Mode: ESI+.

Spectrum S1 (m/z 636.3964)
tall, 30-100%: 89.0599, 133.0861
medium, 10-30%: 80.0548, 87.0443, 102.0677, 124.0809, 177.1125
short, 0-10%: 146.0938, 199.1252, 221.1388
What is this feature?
Small ions: 133.0861 C6H13O3+, 89.0599 C4H9O2+, 87.0443 C4H7O2+. No confident formula. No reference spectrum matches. Elutes at 7.5 min.

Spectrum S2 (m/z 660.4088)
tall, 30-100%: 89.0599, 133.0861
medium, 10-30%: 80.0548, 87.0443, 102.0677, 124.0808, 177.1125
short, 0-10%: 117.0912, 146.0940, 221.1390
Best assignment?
Small ions: 133.0861 C6H13O3+, 117.0912 C6H13O2+, 89.0599 C4H9O2+, 87.0443 C4H7O2+. No confident formula. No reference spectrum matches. Elutes at 7.5 min.

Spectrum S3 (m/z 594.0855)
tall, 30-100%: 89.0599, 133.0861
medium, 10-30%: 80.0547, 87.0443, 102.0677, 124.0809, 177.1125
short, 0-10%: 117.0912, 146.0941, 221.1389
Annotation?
Small ions: 133.0861 C6H13O3+, 117.0912 C6H13O2+, 89.0599 C4H9O2+, 87.0443 C4H7O2+. No confident formula. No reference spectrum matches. Elutes at 7.5 min.

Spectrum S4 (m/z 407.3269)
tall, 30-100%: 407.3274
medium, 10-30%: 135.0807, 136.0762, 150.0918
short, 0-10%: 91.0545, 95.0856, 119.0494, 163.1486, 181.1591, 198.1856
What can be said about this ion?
Ranked ion formulas (unconfirmed): C24H43N2O3+ (87% of fragment height). Top candidate: [M+H]+ of C24H42N2O3. Under C24H43N2O3+: main product ions: 198.1856 C12H24NO+, 181.1591 C12H21O+, 163.1486 C12H19+, 150.0918 C9H12NO+, 136.0762 C8H10NO+, 135.0807 C9H11O+, 119.0494 C8H7O+, 95.0856 C7H11+, 91.0545 C7H7+. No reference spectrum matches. Elutes at 7.5 min.

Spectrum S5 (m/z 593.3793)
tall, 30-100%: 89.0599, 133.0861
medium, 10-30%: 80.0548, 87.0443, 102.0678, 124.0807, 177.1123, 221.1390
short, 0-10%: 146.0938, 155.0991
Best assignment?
Small ions: 133.0861 C6H13O3+, 89.0599 C4H9O2+, 87.0443 C4H7O2+. No confident formula. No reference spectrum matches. Elutes at 7.5 min.

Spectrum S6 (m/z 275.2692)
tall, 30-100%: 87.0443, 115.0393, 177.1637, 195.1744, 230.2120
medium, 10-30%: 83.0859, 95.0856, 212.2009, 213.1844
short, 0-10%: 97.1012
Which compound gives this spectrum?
Precursor loses C2H7N to 230.2120. Small ions: 97.1012 C7H13+. No confident formula. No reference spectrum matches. Elutes at 7.6 min.

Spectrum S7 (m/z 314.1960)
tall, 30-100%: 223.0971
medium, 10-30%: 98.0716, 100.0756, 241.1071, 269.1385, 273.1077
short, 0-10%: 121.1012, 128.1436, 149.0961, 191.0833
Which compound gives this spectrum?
Precursor loses C2H7N to 269.1385. Small ions: 128.1436 C8H18N+, 100.0756 C5H10NO+, 98.0716 C4H8N3+. Ranked ion formulas (unconfirmed): C16H28NO5+ (55% of fragment height). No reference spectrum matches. Elutes at 7.7 min.

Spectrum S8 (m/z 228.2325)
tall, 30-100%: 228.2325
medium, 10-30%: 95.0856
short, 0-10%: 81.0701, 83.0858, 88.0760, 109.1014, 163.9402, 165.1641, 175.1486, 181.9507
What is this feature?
C14H30NO+; most likely C14H29NO as [M+H]+. No structure assigned. Elutes at 7.7 min.
Peaks:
- 81.0701 C6H9+
- 83.0858 C6H11+
- 88.0760 C4H10NO+
- 95.0856 C7H11+
- 109.1014 C8H13+
- 165.1641 C12H21+ loss of C2H9NO
- 228.2325 C14H30NO+ (precursor)

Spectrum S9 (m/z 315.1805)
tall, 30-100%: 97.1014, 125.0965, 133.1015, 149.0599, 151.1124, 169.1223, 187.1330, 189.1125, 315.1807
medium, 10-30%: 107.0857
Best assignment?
Precursor loses C6H10O4 to 169.1223. Ranked ion formulas (unconfirmed): C16H27O6+ (100% of fragment height). Under C16H27O6+: assigned ions: 189.1125 C9H17O4+, 187.1330 C10H19O3+, 169.1223 C10H17O2+, 151.1124 C10H15O+, 149.0599 C9H9O2+, 133.1015 C10H13+, 125.0965 C8H13O+, 107.0857 C8H11+, 97.1014 C7H13+. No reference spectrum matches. Elutes at 7.8 min.

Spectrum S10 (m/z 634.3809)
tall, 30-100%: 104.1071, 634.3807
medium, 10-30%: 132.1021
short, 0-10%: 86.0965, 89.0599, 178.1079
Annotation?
Ranked ion formulas (unconfirmed): C31H56NO12+ (100% of fragment height). Under C31H56NO12+: peaks explained: 178.1079 C7H16NO4+, 89.0599 C4H9O2+. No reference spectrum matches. Elutes at 7.8 min.

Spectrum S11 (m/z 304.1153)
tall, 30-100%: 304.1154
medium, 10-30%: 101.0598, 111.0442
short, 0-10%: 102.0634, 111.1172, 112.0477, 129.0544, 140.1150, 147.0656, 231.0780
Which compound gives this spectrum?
Small ions: 147.0656 C6H11O4+, 111.1172 C8H15+, 111.0442 C6H7O2+, 101.0598 C5H9O2+. Ranked ion formulas (unconfirmed): C9H23NO8P+ (58% of fragment height). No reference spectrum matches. Elutes at 7.9 min.

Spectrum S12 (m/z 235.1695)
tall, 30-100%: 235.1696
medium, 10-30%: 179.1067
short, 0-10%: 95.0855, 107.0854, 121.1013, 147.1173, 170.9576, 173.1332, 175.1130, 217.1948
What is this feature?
Precursor loses C4H8 to 179.1067. Small ions: 173.1332 C13H17+, 147.1173 C11H15+, 121.1013 C9H13+, 107.0854 C8H11+, 95.0855 C7H11+. No confident formula. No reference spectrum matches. Elutes at 8.0 min.

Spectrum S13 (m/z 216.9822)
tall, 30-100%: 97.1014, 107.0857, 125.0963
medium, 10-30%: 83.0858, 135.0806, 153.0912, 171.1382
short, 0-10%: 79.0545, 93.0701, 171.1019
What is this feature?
No confident formula. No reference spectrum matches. Elutes at 8.0 min.

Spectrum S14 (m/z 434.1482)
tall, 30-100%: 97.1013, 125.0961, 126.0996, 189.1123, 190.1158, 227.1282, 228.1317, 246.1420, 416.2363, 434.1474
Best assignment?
Ion formula C25H21N3NaO3+; adduct and structure open. This ion alone may not settle the call. Elutes at 8.0 min.

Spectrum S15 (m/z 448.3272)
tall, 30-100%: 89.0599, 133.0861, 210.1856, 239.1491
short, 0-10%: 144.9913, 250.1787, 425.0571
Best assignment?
Ion formula probably C23H46NO7+. Elutes at 8.1 min.
Peaks:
- 89.0599 C4H9O2+
- 133.0861 C6H13O3+
- 210.1856 C13H24NO+
- 239.1491 C10H23O6+

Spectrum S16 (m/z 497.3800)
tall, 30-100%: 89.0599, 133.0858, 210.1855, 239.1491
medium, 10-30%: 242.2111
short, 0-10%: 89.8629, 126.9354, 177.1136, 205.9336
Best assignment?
Ranked ion formulas (unconfirmed): C24H53N2O8+ (81% of fragment height). Under C24H53N2O8+: fragments: 242.2111 C14H28NO2+, 239.1491 C10H23O6+, 210.1855 C13H24NO+, 133.0858 C6H13O3+, 89.0599 C4H9O2+. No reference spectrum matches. Elutes at 8.1 min.

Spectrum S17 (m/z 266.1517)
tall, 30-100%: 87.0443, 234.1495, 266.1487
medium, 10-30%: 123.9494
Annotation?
Tentatively 13-aminotridec-8-enoic acid, NCCCCC=CCCCCCCC(=O)O or a related isomer (C13H25NO2, [M+K]+). This ion alone may not settle the call. Elutes at 8.1 min.
Peaks:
- 87.0443 C4H7O2+

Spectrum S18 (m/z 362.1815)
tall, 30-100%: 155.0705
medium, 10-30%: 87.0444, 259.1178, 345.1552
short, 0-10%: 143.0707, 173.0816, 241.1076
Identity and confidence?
[M+NH4]+ of C16H24O8; best candidate, uncertain: CC1CC(=O)OC(C)CC(=O)OC(C)CC(=O)OC(C)CC(=O)O1. Elutes at 8.2 min.
Ranked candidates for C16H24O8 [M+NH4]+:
- CC1CC(=O)OC(C)CC(=O)OC(C)CC(=O)OC(C)CC(=O)O1 60%
- not listed 40%
Peaks:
- 87.0444 C4H7O2+
- 143.0707 C7H11O3+
- 155.0705 C8H11O3+
- 173.0816 C8H13O4+
- 241.1076 C12H17O5+
- 259.1178 C12H19O6+
- 345.1552 C16H25O8+ loss of NH3

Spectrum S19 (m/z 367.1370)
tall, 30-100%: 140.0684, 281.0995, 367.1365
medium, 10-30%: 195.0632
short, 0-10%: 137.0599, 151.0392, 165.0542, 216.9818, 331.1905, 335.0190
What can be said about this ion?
Ion formula C16H24NaO8+; adduct and structure open. Elutes at 8.2 min.
Peaks:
- 137.0599 C8H9O2+
- 151.0392 C8H7O3+
- 165.0542 C9H9O3+
- 195.0632 C8H12NaO4+
- 281.0995 C12H18NaO6+ loss of C4H6O2
- 367.1365 C16H24NaO8+ (precursor)

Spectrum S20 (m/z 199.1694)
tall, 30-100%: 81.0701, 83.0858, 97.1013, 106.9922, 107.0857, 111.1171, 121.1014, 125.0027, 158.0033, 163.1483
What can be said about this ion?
[M+H]+ of C12H22O2; probably 5-Dodecanolide, CCCCCCCC1CCCC(=O)O1 or a near isomer. Elutes at 8.2 min.
Ranked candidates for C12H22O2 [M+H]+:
- 5-Dodecanolide, CCCCCCCC1CCCC(=O)O1 45%
- 5-heptyl-3-methyloxolan-2-one, CCCCCCCC1CC(C)C(=O)O1 21%
- gamma-Dodecalactone, CCCCCCCCC1CCC(=O)O1 7%
- 7-Hexyloxepan-2-one, CCCCCCC1CCCCC(=O)O1 7%
- not listed 20%
Peaks:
- 81.0701 C6H9+
- 83.0858 C6H11+
- 97.1013 C7H13+
- 107.0857 C8H11+ loss of C4H12O2
- 111.1171 C8H15+ loss of C4H8O2
- 121.1014 C9H13+ loss of C3H10O2
- 163.1483 C12H19+ loss of 2 H2O

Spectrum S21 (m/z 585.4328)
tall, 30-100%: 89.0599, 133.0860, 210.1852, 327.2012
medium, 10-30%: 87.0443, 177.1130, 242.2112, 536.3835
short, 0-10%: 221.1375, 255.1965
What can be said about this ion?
Small ions: 133.0860 C6H13O3+, 89.0599 C4H9O2+, 87.0443 C4H7O2+. Ranked ion formulas (unconfirmed): C28H61N2O10+ (91% of fragment height). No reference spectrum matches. Elutes at 8.2 min.

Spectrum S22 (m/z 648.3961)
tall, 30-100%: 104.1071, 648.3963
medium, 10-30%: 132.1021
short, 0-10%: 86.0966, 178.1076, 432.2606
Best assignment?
Small ions: 132.1021 C6H14NO2+, 104.1071 C5H14NO+, 86.0966 C5H12N+. Ranked ion formulas (unconfirmed): C32H58NO12+ (100% of fragment height). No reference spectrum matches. Elutes at 8.2 min.

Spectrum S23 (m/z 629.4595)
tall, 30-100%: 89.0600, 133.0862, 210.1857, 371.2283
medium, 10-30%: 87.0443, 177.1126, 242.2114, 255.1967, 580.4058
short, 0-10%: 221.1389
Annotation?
Small ions: 133.0862 C6H13O3+, 89.0600 C4H9O2+, 87.0443 C4H7O2+. No confident formula. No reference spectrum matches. Elutes at 8.2 min.

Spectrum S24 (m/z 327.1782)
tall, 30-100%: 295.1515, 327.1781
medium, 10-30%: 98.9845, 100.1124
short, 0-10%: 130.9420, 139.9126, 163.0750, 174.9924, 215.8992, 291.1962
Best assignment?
Precursor loses CH4O to 295.1515. Small ions: 100.1124 C6H14N+. No confident formula. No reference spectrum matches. Elutes at 8.3 min.

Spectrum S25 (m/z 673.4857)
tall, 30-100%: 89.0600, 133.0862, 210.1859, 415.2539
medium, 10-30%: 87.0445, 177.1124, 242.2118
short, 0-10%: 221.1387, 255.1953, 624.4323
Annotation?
Small ions: 133.0862 C6H13O3+, 89.0600 C4H9O2+, 87.0445 C4H7O2+. Ranked ion formulas (unconfirmed): C32H69N2O12+ (97% of fragment height). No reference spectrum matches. Elutes at 8.3 min.

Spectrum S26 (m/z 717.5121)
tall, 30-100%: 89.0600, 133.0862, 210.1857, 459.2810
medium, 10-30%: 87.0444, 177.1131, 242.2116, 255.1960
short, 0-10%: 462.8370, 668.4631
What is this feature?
Small ions: 133.0862 C6H13O3+, 89.0600 C4H9O2+, 87.0444 C4H7O2+. No confident formula. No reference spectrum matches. Elutes at 8.3 min.

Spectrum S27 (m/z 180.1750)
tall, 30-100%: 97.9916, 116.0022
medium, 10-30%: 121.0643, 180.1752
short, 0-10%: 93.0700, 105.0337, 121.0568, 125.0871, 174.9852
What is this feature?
Ion formula C12H22N+; adduct and structure open. May be an in-source fragment. Much of the strong signal is not assigned to this ion. Elutes at 8.3 min.

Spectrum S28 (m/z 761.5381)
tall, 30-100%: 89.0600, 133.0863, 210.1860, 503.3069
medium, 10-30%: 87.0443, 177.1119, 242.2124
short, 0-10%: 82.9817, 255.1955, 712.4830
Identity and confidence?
Small ions: 133.0863 C6H13O3+, 89.0600 C4H9O2+, 87.0443 C4H7O2+. No confident formula. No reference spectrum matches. Elutes at 8.3 min.

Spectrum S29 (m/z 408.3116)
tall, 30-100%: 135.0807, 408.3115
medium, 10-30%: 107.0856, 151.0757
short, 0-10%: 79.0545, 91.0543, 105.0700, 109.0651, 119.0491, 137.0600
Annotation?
Ion formula probably C24H42NO4+. Elutes at 8.5 min.
Peaks:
- 79.0545 C6H7+
- 91.0543 C7H7+
- 105.0700 C8H9+
- 107.0856 C8H11+
- 109.0651 C7H9O+
- 119.0491 C8H7O+
- 135.0807 C9H11O+
- 137.0600 C8H9O2+
- 151.0757 C9H11O2+
- 408.3115 C24H42NO4+ (precursor)

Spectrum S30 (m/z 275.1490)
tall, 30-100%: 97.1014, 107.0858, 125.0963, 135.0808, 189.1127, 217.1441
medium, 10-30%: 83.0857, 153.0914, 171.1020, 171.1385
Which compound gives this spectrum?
C13H23O6+; most likely C13H22O6 as [M+H]+. No structure assigned. Elutes at 8.5 min.
Ranked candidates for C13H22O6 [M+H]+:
- CCOC(=O)CCCCCCCC(=O)OCC(=O)O (in silico) 19%
- not listed 81%
Peaks:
- 83.0857 C6H11+
- 97.1014 C7H13+
- 107.0858 C8H11+
- 125.0963 C8H13O+
- 135.0808 C9H11O+
- 153.0914 C9H13O2+
- 171.1020 C9H15O3+
- 171.1385 C10H19O2+
- 189.1127 C9H17O4+ loss of C4H6O2
- 217.1441 C11H21O4+ loss of C2H2O2

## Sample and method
MS platform: Q-Exactive
Method: Q-Exactive LC-MS/MS
Run type: blank
Dataset: DOM Scripps Pier - 02162016
